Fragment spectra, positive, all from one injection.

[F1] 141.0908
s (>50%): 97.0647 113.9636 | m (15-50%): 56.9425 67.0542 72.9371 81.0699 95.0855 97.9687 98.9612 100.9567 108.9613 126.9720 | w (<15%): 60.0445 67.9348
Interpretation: Likely formula C8H12O2 ([M+H]+, ion C8H13O2+). Some main peaks are unassigned, so the spectrum may be mixed. Retention time: 2.4 min.

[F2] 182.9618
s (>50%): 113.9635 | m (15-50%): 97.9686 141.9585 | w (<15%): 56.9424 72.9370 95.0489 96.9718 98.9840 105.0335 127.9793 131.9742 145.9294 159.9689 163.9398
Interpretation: Likely inorganic or metal-containing ion. Estimated probability 0.80. Retention time: 2.3 min.

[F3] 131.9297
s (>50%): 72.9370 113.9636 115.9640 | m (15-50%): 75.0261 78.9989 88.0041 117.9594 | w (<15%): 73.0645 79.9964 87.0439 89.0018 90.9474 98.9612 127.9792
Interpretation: Likely inorganic or metal-containing ion. Estimated probability 0.80. Retention time: 2.2 min.

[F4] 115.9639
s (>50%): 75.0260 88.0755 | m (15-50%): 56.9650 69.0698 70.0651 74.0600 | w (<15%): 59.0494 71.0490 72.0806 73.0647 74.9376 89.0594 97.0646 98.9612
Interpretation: Unknown. Retention time: 1.7 min.

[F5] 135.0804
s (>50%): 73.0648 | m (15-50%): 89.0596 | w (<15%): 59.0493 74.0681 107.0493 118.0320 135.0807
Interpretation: Ion formula C9H11O+; adduct and structure open. Retention time: 2.2 min.

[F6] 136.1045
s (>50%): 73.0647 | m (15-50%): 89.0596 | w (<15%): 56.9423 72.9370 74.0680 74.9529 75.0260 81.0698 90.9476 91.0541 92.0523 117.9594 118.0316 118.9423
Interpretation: Likely 2-(2-Ethoxyethoxy)ethanol, CCOCCOCCO (C6H14O3, [M+H]+). Likely class: Organooxygen compounds. What was isolated is the M+1 isotope of that ion. Estimated probability 0.74. Retention time: 2.7 min.

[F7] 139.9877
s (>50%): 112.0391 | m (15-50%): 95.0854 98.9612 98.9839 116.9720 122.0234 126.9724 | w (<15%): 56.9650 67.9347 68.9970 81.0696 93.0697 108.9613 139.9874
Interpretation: Likely inorganic or metal-containing ion. A better scan would help confirm this. Estimated probability 0.78. Retention time: 1.8 min.

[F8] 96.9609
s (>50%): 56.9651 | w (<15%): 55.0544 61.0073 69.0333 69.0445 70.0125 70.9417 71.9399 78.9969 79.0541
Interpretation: No annotation. Retention time: 1.9 min.

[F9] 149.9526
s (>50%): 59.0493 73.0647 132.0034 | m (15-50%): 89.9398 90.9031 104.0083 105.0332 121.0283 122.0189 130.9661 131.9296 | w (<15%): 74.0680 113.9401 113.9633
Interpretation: No confident match or formula. Retention time: 2.4 min.

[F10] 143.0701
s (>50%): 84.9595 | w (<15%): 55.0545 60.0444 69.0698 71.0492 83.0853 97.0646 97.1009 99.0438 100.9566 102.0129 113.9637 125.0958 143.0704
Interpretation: Tentative composition C7H11O3+. This spectrum alone may not be enough to confirm it. Some main peaks are unassigned, so the spectrum may be mixed. Retention time: 2.3 min.

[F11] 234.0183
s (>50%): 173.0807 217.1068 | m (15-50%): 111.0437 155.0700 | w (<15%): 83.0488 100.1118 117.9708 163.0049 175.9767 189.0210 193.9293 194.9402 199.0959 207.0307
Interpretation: Not annotated. Retention time: 2.4 min.

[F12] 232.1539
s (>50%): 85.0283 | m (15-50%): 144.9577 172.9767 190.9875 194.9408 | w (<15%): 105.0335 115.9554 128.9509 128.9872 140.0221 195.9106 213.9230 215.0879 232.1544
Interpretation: Ion formula C11H22NO4+; adduct and structure open. Some main peaks are unassigned, so the spectrum may be mixed. Retention time: 1.7 min.

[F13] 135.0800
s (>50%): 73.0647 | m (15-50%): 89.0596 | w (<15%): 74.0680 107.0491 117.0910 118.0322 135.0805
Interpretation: Ion formula C9H11O+; adduct and structure open. Retention time: 2.7 min.

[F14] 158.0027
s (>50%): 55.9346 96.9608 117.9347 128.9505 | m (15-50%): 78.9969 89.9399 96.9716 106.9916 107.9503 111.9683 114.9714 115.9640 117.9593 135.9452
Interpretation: Likely inorganic or metal-containing ion. Estimated probability 0.80. Retention time: 2.2 min.

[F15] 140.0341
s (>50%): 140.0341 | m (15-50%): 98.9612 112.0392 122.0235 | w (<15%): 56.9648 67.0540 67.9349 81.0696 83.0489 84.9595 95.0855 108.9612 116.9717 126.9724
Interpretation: Likely formula C6H5NO3 ([M+H]+, ion C6H6NO3+). Retention time: 1.7 min.

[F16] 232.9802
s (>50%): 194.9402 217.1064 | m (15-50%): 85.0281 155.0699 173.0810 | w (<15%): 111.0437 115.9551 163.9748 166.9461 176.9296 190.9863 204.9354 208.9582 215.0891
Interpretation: No annotation. Retention time: 1.8 min.

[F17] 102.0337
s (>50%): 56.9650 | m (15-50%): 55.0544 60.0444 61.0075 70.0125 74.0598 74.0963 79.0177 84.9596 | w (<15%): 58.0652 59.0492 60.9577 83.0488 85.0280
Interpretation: No confident match or formula. Retention time: 2.0 min.

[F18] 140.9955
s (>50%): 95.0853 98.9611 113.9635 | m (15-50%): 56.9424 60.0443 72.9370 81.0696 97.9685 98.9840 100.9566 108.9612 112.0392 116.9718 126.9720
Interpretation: Likely inorganic or metal-containing ion. Estimated probability 0.80. Retention time: 2.0 min.

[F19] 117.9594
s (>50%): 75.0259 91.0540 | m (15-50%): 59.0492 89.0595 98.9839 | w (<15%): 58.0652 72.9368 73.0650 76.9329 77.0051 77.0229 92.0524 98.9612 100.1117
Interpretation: Unknown. Retention time: 1.9 min.

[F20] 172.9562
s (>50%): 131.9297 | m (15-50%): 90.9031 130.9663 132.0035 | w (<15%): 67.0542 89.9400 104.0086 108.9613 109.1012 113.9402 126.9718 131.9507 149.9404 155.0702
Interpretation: Likely inorganic or metal-containing ion. Estimated probability 0.80. Retention time: 2.2 min.

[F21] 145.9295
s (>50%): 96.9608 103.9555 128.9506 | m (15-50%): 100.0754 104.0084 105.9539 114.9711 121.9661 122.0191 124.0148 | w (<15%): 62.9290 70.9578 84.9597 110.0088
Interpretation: Reads as iron adduct ion (FeC2H2O4+). Estimated probability 0.97. Retention time: 2.7 min.

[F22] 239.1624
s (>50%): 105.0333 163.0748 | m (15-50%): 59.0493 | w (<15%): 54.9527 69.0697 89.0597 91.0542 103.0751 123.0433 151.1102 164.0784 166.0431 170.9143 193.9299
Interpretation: Low-mass fragments fit 103.0751 C5H11O2+, 91.0542 C7H7+, 69.0697 C5H9+, 59.0493 C3H7O+. Retention time: 2.0 min.

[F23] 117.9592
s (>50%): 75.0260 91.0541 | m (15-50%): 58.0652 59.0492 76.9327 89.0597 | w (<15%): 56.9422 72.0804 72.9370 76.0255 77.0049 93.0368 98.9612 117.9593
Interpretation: No annotation. Retention time: 2.7 min.

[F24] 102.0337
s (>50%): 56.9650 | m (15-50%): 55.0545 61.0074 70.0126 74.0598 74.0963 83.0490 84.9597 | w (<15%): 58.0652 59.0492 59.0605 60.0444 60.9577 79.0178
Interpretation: No confident match or formula. Retention time: 2.6 min.

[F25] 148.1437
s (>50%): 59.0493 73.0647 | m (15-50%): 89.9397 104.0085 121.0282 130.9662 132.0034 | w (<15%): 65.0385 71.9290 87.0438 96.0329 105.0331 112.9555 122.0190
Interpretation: Low-mass fragments fit 73.0647 C4H9O+, 59.0493 C3H7O+. Retention time: 2.8 min.

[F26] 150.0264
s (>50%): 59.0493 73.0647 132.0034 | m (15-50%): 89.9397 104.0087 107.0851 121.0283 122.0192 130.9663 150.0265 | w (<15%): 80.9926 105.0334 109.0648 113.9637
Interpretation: Unknown. Retention time: 2.6 min.

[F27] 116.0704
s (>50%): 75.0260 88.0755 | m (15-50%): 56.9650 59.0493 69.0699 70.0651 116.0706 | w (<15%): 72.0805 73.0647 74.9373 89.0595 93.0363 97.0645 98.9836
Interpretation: Likely formula C5H9NO2 ([M+H]+, ion C5H10NO2+). Retention time: 2.3 min.

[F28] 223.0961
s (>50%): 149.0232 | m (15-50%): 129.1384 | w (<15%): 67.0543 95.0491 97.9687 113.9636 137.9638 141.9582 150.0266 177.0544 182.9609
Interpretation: Likely Diethyl phthalate, CCOC(=O)c1ccccc1C(=O)OCC (C12H14O4, [M+H]+). Estimated probability 0.78. Retention time: 2.1 min.
Assigned peaks: 67.0543 C5H7+; 95.0491 C6H7O+; 149.0232 C8H5O3+ loss of C4H10O; 177.0544 C10H9O3+ loss of C2H6O
Chance of each structure for C12H14O4 [M+H]+: Diethyl phthalate, CCOC(=O)c1ccccc1C(=O)OCC (0.78); something else (0.22)

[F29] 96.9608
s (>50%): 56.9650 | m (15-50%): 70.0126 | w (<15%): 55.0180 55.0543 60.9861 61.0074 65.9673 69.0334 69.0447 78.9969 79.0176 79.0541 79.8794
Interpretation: No annotation. Retention time: 2.3 min.

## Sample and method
Organisms in the study include: Aspergillaceae sp., Meruliaceae sp.
Mass spectrometer: Q Exactive Plus
Preparation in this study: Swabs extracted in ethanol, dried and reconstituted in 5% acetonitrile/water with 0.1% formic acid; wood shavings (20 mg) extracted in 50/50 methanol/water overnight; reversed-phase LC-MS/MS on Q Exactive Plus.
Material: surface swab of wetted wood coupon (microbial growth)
Method: reverse phase LC-MS/MS, Q Exactive Plus
Extract: ethanol swab extract
Project: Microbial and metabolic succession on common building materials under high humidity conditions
